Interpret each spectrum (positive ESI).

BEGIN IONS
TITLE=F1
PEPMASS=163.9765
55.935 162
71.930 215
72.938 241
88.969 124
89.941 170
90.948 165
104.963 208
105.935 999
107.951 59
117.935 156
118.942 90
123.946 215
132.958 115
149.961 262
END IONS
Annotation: Likely inorganic or metal-containing ion. Confidence 0.80. It comes off at 3.9 min. CE 30.

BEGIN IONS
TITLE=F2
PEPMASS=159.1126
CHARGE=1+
70.029 30
72.045 999 C3H6NO+ (C4H9NO lost)
72.938 34
85.029 40 C4H5O2+ (C3H10N2 lost)
113.060 26
114.055 471 C5H8NO2+ (C2H7N lost)
130.982 39
141.959 21
144.998 47
159.114 266 precursor
END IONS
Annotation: Tentatively N,N-dimethylmorpholine-4-carboxamide, CN(C)C(=O)N1CCOCC1 or a related isomer (C7H14N2O2, [M+H]+). Confidence 0.51. It comes off at 3.9 min. CE 30.
Ranked candidates for C7H14N2O2 [M+H]+: 0.40 N,N-dimethylmorpholine-4-carboxamide, CN(C)C(=O)N1CCOCC1; 0.60 something else

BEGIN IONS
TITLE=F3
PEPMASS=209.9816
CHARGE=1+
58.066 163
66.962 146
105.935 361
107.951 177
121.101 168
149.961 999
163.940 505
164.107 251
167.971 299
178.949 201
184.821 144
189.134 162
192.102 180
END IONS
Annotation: Likely inorganic or metal-containing ion. Confidence 0.80. It comes off at 3.9 min. CE 30.

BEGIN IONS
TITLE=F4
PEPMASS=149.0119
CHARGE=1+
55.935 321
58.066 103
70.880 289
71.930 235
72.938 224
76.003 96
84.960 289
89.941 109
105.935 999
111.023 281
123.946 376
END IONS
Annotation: Likely inorganic or metal-containing ion. Confidence 0.80. It comes off at 3.9 min. CE 30.

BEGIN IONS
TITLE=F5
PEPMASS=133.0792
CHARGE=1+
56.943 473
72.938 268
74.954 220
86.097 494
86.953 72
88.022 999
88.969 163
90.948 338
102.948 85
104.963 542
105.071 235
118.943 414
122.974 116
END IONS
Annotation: Ion formula probably C5H13N2S+. Much of the strong signal is not assigned to this ion. It comes off at 3.9 min. CE 30.

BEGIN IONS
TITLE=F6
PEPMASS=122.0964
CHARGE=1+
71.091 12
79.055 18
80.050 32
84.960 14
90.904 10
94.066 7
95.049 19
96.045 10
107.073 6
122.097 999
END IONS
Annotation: Ion formula probably C8H12N+. It comes off at 3.9 min. CE 30.

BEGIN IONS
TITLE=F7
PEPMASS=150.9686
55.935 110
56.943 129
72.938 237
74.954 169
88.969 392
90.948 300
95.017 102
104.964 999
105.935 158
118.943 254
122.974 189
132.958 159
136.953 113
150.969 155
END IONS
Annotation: Likely inorganic or metal-containing ion. Confidence 0.80. It comes off at 3.9 min. CE 30.

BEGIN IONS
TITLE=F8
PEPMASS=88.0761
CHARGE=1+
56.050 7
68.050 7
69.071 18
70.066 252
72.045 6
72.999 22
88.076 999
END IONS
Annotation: Neutral losses: H2O to 70.066. It comes off at 3.9 min. CE 30.

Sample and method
Organism or sample type: Homo sapiens
MS platform: Agilent 6545 QTOF
Extract: 80% methanol
Strain: MDA-MB-231
Genotype: KDM2B knockdown (shKDM2B)
Material: breast cancer cells
Sample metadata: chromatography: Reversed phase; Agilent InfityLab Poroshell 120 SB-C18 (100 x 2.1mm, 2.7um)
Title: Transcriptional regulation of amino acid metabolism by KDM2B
